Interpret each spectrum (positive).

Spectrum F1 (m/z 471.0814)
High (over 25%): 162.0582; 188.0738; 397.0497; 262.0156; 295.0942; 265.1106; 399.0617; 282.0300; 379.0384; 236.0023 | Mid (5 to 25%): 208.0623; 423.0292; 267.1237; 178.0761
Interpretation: Likely calcium adduct ion: CaC16H21N3O11+. It comes off at 2.9 min.

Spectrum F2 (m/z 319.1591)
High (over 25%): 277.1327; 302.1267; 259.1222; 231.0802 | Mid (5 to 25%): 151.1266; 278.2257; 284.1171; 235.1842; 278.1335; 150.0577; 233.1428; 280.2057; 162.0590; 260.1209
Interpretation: Reads as metal adduct ion. It comes off at 3.0 min.

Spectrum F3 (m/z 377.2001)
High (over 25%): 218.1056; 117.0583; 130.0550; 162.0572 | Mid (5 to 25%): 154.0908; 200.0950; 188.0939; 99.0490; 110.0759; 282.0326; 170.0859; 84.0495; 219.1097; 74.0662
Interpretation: No annotation. It comes off at 3.0 min.

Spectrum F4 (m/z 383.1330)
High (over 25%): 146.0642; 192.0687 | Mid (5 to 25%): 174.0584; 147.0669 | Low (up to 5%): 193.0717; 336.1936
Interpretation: Tentative composition C14H27N2O6S2+. It comes off at 3.2 min.
Peak assignments: 146.0642: C6H12NOS+ | 174.0584: C7H12NO2S+ | 192.0687: C7H14NO3S+

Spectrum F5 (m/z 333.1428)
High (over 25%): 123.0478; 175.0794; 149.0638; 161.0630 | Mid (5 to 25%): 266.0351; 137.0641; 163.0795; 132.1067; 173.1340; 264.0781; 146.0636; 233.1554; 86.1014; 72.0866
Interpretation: Likely calcium adduct ion: CaC12H27N3O3S+. It comes off at 3.2 min.

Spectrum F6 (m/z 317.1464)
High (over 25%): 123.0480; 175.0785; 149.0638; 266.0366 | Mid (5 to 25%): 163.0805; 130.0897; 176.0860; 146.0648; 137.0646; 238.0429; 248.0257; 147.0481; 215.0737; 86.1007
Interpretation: Tentative composition C15H22N2NaO4+. Another ion of the same compound would help confirm this. Some main peaks are unassigned, so the spectrum may be mixed. It comes off at 3.2 min.

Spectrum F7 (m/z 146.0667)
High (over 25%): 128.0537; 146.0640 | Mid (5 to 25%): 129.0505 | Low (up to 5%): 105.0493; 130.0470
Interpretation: Ion C6H12NOS+, likely [M+H]+ of C6H11NOS; structure open. It comes off at 3.5 min.
Peak assignments: 128.0537: C6H10NS+ (loss of H2O) | 146.0640: precursor

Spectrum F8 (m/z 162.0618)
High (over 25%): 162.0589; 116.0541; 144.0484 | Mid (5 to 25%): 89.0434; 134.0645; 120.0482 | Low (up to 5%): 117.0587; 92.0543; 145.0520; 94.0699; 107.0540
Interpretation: Ion C6H12NO2S+, likely [M+H]+ of C6H11NO2S; structure open. It comes off at 3.5 min.
Peak assignments: 89.0434: C4H9S+ (loss of C2H3NO2) | 92.0543: C3H10NS+ (loss of C3H2O2) | 107.0540: C4H11OS+ (loss of C2HNO) | 116.0541: C5H10NS+ (loss of CH2O2) | 120.0482: C4H10NOS+ (loss of C2H2O) | 134.0645: C5H12NOS+ (loss of CO) | 144.0484: C6H10NOS+ (loss of H2O) | 162.0589: precursor

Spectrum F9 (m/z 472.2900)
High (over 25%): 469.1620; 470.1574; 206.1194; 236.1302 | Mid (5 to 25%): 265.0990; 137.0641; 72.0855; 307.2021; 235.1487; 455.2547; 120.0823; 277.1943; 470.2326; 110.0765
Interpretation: Not annotated. It comes off at 3.6 min.

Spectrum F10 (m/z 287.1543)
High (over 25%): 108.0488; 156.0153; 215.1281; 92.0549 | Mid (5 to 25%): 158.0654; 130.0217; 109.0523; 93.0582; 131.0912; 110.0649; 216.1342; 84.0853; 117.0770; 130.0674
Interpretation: Not annotated. It comes off at 3.6 min.

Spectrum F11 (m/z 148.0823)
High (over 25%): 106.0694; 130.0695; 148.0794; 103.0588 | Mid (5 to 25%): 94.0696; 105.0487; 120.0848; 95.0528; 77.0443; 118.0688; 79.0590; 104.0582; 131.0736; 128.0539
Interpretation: Ion C6H14NOS+, likely [M+H]+ of C6H13NOS; structure open. It comes off at 3.7 min.
Peak assignments: 103.0588: C5H11S+ (loss of CH3NO) | 106.0694: C4H12NS+ (loss of C2H2O) | 118.0688: C5H12NS+ (loss of CH2O) | 120.0848: C5H14NS+ (loss of CO) | 130.0695: C6H12NS+ (loss of H2O) | 148.0794: precursor

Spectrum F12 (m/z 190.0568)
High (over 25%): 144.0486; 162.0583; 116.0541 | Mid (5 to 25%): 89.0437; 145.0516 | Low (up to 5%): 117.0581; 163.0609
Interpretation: Ion C7H12NO3S+, likely [M+H]+ of C7H11NO3S; structure open. It comes off at 3.8 min.
Peak assignments: 89.0437: C4H9S+ | 116.0541: C5H10NS+ (loss of C2H2O3) | 144.0486: C6H10NOS+ (loss of CH2O2) | 162.0583: C6H12NO2S+ (loss of CO)

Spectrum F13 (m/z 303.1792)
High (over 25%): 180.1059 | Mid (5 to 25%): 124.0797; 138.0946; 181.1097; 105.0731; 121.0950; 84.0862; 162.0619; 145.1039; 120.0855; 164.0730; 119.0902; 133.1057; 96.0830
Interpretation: Tentative composition C11H23N6O4+. This spectrum alone may not be enough to confirm it. Some main peaks are unassigned, so the spectrum may be mixed. It comes off at 3.8 min.

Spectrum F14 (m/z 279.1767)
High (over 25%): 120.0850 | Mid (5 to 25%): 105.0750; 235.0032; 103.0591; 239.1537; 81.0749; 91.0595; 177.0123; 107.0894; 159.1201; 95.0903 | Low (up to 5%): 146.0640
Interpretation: Tentative composition C20H23O+. Possibly formed in the source. Some main peaks are unassigned, so the spectrum may be mixed. It comes off at 4.0 min.

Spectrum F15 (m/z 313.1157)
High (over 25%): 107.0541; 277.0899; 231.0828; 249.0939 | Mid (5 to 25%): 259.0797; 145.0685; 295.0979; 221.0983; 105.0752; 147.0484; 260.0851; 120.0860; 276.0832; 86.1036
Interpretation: Unassigned. It comes off at 4.0 min.

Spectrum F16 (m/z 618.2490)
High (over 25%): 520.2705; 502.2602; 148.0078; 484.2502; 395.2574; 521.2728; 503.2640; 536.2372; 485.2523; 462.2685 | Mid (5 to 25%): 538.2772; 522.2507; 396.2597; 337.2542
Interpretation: Tentative composition C26H46NNaO10PS+. It comes off at 4.2 min.
Chance of each structure for C26H46NO10PS [M+Na]+: CC(CCC(=O)NCCS(=O)(=O)O)C1CCC2C3C(O)CC4CC(OP(=O)(O)O)CCC4(C)C3CC(O)C12C 0.15 | none of these 0.85
Peak assignments: 148.0078: C4H6NO3S+

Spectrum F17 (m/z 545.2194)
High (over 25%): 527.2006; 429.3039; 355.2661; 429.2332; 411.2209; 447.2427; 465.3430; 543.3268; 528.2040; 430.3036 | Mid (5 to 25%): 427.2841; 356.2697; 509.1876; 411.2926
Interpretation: Losses from the precursor: H3PO4 to 447.2427. It comes off at 4.9 min.

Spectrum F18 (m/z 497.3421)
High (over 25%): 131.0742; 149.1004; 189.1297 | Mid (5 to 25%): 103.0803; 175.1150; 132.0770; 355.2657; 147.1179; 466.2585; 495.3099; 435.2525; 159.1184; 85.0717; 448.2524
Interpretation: Not annotated. It comes off at 5.2 min.

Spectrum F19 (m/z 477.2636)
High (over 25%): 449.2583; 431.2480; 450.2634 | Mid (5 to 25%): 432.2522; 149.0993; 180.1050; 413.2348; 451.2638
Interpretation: Tentative composition C25H42KO6+. Another ion of the same compound would help confirm this. Some main peaks are unassigned, so the spectrum may be mixed. It comes off at 5.7 min.

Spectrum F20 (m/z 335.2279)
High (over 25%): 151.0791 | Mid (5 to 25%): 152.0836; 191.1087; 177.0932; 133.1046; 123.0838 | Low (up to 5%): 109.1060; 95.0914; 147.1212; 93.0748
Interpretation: Tentative formulas, best first: C17H35O4S+ (score 0.08, explains 59%). It comes off at 6.1 min.

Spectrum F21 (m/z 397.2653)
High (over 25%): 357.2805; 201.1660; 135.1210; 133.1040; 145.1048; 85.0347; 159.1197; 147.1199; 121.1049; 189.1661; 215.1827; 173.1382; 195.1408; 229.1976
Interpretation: No confident match or formula. It comes off at 6.3 min.

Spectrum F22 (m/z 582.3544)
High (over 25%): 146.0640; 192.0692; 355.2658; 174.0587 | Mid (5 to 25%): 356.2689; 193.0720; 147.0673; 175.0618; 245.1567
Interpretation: Tentative composition C30H50N3O6S+. The selected precursor is its M+2 isotope peak. It comes off at 6.3 min.

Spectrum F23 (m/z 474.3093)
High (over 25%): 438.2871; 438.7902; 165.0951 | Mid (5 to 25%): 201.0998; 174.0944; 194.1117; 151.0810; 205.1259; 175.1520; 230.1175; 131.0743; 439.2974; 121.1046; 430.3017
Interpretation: Losses from the precursor: 2 H2O to 438.2871. It comes off at 7.2 min.

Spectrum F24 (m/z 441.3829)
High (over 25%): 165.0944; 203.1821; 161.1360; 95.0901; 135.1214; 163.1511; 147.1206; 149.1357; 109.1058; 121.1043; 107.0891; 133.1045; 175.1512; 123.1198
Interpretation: Not annotated. It comes off at 7.6 min.

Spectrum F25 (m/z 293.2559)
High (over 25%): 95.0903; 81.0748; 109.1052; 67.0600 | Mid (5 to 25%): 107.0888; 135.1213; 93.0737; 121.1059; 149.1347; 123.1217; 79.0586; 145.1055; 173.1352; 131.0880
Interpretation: No confident match or formula. It comes off at 7.6 min.

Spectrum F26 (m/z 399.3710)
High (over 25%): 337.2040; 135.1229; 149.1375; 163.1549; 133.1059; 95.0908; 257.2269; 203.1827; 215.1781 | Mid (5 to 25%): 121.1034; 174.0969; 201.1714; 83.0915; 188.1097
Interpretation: No confident match or formula. It comes off at 7.7 min.

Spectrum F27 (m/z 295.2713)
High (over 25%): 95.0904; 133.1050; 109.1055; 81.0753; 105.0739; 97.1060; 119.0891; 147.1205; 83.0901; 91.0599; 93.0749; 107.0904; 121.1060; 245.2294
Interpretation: No confident match or formula. It comes off at 7.9 min.

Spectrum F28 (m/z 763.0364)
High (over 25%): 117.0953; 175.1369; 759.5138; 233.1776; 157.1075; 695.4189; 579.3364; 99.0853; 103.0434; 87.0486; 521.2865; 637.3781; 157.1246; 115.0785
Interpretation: No confident match or formula. It comes off at 8.6 min.

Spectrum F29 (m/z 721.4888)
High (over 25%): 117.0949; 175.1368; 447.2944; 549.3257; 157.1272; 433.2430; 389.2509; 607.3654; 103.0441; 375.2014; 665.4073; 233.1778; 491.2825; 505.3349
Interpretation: Tentative composition C39H70NaO10+. This spectrum alone may not be enough to confirm it. It comes off at 8.6 min.

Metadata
Organism: Mus musculus
MS platform: impact
Sample: treatment: Trypanosoma cruzi infection (CL+Luc); material: feces; time: day 64 post-infection; health: Chagas disease (infected); latitude and longitude as deposited: 32.84 N, 117.26 W; infection phase: post; method: LC-MS C18 positive ESI, maXis Impact; extract: 50% methanol
